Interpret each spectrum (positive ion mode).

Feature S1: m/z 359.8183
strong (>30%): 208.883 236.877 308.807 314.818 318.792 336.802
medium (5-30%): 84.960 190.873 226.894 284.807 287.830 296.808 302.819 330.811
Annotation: Reads as inorganic or metal-containing ion. Eluted at 380 s.

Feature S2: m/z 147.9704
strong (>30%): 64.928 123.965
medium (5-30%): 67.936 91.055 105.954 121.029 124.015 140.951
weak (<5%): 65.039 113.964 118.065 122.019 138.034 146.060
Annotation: Reads as inorganic or metal-containing ion. A better scan would help confirm this. Eluted at 381 s.

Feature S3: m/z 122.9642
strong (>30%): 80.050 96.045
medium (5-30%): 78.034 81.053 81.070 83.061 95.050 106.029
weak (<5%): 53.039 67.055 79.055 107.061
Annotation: Unknown. Eluted at 381 s.

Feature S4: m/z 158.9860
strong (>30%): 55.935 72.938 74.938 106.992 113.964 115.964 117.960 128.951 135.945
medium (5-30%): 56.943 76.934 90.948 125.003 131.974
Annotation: Reads as inorganic or metal-containing ion. Eluted at 381 s.

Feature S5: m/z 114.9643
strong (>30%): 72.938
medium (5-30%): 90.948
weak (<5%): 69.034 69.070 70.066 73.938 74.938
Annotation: Reads as inorganic or metal-containing ion. Eluted at 381 s.

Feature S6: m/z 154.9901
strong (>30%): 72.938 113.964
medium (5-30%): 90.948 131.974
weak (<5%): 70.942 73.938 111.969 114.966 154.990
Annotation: Reads as inorganic or metal-containing ion. Eluted at 382 s.

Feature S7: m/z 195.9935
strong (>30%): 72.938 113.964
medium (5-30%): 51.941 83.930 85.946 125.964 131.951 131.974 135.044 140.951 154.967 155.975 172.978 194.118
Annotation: Reads as inorganic or metal-containing ion. Eluted at 382 s.

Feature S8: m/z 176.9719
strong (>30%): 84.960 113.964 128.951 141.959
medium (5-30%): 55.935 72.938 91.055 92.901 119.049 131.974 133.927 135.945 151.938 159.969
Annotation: Reads as inorganic or metal-containing ion. Eluted at 382 s.

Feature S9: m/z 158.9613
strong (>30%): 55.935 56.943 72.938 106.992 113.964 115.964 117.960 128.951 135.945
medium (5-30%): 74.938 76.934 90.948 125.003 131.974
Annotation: Reads as inorganic or metal-containing ion. Eluted at 382 s.

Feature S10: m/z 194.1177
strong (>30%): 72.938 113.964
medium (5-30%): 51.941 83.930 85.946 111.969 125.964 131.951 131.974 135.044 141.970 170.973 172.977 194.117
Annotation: Best ion formula, uncertain: C11H16NO2+. Much of the strong signal is not assigned to this ion. Eluted at 383 s.

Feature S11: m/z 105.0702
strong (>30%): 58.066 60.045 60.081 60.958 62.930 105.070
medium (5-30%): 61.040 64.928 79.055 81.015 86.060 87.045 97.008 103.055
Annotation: Low-mass fragments fit 103.055 C8H7+, 79.055 C6H7+. Eluted at 383 s.

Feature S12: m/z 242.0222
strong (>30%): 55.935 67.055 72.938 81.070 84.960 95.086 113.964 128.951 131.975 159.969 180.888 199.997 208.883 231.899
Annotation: Reads as inorganic or metal-containing ion. Eluted at 383 s.

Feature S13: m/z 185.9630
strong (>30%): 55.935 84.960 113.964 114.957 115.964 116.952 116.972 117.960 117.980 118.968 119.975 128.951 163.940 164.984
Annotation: Reads as inorganic or metal-containing ion. Eluted at 383 s.

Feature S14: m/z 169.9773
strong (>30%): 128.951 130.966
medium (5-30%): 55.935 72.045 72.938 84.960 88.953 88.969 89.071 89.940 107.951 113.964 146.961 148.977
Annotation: Reads as inorganic or metal-containing ion. Eluted at 384 s.

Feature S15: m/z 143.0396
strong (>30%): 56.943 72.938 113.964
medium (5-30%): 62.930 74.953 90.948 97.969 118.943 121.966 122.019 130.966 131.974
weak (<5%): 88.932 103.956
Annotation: Reads as inorganic or metal-containing ion. Eluted at 384 s.

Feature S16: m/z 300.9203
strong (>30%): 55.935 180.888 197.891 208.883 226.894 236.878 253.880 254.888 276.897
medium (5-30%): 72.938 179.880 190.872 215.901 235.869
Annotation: Reads as inorganic or metal-containing ion. Eluted at 384 s.

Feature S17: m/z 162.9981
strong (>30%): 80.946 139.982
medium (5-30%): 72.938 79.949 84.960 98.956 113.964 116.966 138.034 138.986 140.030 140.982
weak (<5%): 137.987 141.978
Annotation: Reads as inorganic or metal-containing ion. A better scan would help confirm this. Eluted at 385 s.

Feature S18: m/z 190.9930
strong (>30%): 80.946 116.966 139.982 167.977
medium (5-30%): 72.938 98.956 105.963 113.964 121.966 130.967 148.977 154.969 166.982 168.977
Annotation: Reads as inorganic or metal-containing ion. Eluted at 385 s.

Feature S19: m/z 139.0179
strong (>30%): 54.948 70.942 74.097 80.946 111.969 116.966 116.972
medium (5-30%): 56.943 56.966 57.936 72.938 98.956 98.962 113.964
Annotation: Reads as inorganic or metal-containing ion. Eluted at 385 s.

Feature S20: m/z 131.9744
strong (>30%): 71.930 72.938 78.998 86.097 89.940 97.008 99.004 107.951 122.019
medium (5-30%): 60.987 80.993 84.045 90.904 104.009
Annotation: Unknown. Eluted at 385 s.

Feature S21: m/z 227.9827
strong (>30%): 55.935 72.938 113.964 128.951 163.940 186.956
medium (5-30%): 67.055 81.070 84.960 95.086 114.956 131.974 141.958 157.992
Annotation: Reads as inorganic or metal-containing ion. Eluted at 385 s.

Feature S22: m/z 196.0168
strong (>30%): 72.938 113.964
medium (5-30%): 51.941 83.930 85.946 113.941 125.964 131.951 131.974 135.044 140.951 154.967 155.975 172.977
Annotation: Reads as inorganic or metal-containing ion. Eluted at 386 s.

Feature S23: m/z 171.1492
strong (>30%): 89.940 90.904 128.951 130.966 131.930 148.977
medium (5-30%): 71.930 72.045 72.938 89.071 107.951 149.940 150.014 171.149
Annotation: Best ion formula, uncertain: C9H19N2O+. This spectrum alone may not be enough to confirm it. Much of the strong signal is not assigned to this ion. Eluted at 386 s.

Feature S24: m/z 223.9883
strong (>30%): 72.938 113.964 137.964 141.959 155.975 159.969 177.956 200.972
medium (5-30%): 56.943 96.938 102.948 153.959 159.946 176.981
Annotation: Reads as inorganic or metal-containing ion. Eluted at 386 s.

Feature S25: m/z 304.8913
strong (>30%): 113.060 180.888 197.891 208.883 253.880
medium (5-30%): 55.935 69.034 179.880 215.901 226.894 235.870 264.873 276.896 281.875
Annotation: Reads as inorganic or metal-containing ion. Eluted at 386 s.

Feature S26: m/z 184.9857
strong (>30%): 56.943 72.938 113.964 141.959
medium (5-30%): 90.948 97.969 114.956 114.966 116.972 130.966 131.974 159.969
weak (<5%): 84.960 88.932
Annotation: Reads as inorganic or metal-containing ion. Eluted at 387 s.

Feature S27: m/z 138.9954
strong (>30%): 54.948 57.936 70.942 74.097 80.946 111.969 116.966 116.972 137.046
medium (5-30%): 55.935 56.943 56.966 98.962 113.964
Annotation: Reads as inorganic or metal-containing ion. Eluted at 388 s.

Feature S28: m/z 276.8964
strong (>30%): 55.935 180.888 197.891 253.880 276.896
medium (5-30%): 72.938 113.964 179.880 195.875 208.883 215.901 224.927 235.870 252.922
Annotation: Reads as inorganic or metal-containing ion. Eluted at 388 s.

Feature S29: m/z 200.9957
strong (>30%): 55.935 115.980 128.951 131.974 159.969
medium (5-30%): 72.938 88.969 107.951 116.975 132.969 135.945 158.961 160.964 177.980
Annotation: Reads as inorganic or metal-containing ion. Eluted at 389 s.

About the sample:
Sample origin: Mus musculus
MS platform: Q Exactive
Sample metadata: latitude and longitude as deposited: 35.19 N, 97.44 W; method: C8 column, positive mode, Q Exactive; material: heart slices; extract: methanol-water (1:1)
Title: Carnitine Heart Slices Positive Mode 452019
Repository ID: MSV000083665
